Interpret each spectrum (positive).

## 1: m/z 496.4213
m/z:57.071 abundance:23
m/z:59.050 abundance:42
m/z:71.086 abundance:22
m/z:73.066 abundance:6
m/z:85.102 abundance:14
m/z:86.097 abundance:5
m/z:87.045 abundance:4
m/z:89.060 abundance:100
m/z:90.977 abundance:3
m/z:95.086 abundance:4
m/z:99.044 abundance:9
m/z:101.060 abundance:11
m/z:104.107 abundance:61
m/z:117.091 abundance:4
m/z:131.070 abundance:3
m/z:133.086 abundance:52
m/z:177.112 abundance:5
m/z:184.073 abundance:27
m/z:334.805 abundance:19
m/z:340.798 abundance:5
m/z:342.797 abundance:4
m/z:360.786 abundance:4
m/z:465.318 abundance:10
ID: Tentative composition C26H58NO7+. Eluted at 31.3 min.
Assigned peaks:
m/z 57.071 C4H9+
m/z 59.050 C3H7O+
m/z 71.086 C5H11+
m/z 73.066 C4H9O+
m/z 85.102 C6H13+
m/z 87.045 C4H7O2+
m/z 99.044 C5H7O2+
m/z 101.060 C5H9O2+

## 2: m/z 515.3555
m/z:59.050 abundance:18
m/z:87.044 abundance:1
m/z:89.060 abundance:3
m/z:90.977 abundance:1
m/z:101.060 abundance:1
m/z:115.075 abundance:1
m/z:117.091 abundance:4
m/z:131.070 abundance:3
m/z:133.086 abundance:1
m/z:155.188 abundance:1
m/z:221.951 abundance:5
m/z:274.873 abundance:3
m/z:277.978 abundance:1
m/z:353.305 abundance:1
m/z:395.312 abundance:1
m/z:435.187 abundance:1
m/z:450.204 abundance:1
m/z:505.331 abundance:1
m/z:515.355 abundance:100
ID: Tentative composition C26H52NaO8+. Eluted at 31.2 min.
Chance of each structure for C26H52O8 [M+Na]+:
CCCCCCCCCCCCCCCCOCC(COC1OC(CO)C(O)C(O)C1O)OC 0.11
other 0.89
Assigned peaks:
m/z 59.050 C3H7O+
m/z 87.044 C4H7O2+
m/z 89.060 C4H9O2+
m/z 101.060 C5H9O2+
m/z 115.075 C6H11O2+
m/z 117.091 C6H13O2+
m/z 131.070 C6H11O3+
m/z 133.086 C6H13O3+
m/z 353.305 C20H42NaO3+
m/z 515.355 C26H52NaO8+ precursor

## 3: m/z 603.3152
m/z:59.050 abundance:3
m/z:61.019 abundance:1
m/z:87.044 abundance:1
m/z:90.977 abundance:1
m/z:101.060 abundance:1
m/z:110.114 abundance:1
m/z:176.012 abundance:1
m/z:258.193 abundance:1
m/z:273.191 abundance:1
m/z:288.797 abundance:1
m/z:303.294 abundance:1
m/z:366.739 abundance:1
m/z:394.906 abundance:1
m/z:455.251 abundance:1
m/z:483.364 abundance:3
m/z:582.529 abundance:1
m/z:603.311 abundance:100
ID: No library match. No formula scored well. By mass alone: 101.060 C5H9O2+, 87.044 C4H7O2+, 59.050 C3H7O+. Eluted at 31.4 min.

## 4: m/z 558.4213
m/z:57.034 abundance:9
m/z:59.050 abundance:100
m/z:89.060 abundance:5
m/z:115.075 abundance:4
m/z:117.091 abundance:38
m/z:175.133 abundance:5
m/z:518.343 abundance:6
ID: [M+NH4]+ of C27H56O10; best candidate, uncertain: PPG (9), CC(O)COC(C)COC(C)COC(C)COC(C)COC(C)COC(C)COC(C)COC(C)CO. Class: Organooxygen compounds. Eluted at 31.2 min.
Chance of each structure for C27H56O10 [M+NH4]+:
PPG (9), CC(O)COC(C)COC(C)COC(C)COC(C)COC(C)COC(C)COC(C)COC(C)CO 0.58
other 0.42
Assigned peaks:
m/z 57.034 C3H5O+
m/z 59.050 C3H7O+
m/z 89.060 C4H9O2+
m/z 115.075 C6H11O2+
m/z 117.091 C6H13O2+
m/z 175.133 C9H19O3+

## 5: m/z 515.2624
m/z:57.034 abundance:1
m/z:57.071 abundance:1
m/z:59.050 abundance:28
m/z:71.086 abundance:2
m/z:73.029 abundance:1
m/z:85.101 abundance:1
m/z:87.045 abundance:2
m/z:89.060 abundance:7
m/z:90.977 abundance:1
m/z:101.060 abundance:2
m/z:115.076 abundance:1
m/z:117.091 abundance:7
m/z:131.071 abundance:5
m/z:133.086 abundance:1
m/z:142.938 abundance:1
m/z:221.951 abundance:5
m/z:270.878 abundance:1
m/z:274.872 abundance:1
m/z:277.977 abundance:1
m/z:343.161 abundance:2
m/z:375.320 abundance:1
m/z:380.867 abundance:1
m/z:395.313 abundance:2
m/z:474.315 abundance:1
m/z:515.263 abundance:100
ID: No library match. No formula scored well. By mass alone: 131.071 C6H11O3+, 117.091 C6H13O2+, 115.076 C6H11O2+, 101.060 C5H9O2+, 89.060 C4H9O2+, 87.045 C4H7O2+, 71.086 C5H11+. Eluted at 31.0 min.

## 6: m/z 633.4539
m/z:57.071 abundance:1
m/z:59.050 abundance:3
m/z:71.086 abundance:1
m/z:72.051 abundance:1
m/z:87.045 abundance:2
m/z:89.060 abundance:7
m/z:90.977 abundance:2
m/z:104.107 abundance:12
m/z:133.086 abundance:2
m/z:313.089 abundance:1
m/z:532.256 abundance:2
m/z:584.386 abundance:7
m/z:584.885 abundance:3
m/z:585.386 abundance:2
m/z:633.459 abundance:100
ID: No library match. No formula scored well. By mass alone: 133.086 C6H13O3+, 104.107 C5H14NO+, 89.060 C4H9O2+, 87.045 C4H7O2+, 71.086 C5H11+. Eluted at 31.3 min.

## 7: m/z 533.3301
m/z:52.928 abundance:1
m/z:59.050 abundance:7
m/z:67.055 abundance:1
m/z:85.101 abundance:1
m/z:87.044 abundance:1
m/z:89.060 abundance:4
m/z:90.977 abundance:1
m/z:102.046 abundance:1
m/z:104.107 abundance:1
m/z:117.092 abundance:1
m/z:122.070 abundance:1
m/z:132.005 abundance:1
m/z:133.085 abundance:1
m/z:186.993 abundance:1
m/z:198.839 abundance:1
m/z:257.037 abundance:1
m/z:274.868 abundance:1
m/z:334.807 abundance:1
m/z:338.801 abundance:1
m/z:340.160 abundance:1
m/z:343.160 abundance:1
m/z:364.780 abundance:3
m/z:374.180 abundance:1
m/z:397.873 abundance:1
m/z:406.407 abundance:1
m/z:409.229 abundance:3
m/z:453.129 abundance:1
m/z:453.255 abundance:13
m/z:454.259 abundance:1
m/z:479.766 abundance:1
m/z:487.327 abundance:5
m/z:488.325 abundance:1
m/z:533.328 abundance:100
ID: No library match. No formula scored well. Losses from the precursor: CH2O2 to 487.327. By mass alone: 117.092 C6H13O2+, 89.060 C4H9O2+, 87.044 C4H7O2+, 85.101 C6H13+. Eluted at 31.3 min.

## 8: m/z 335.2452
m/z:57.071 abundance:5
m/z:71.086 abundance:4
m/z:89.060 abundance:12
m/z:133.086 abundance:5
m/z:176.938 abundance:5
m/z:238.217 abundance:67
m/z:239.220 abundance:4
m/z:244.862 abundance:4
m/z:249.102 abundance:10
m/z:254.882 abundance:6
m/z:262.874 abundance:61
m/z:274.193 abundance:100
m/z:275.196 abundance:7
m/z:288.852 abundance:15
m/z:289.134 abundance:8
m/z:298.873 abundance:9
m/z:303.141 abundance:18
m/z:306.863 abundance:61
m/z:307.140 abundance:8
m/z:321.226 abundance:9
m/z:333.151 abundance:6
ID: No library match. No formula scored well. By mass alone: 133.086 C6H13O3+, 89.060 C4H9O2+, 57.071 C4H9+. Eluted at 31.3 min.

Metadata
Organism or sample type: Bathymodiolus gladius
Mass spectrometer: Q Exactive
Preparation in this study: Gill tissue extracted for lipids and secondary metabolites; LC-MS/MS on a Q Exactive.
Run details: material: gill tissue
Dataset: Bathymodiolus comp
Repository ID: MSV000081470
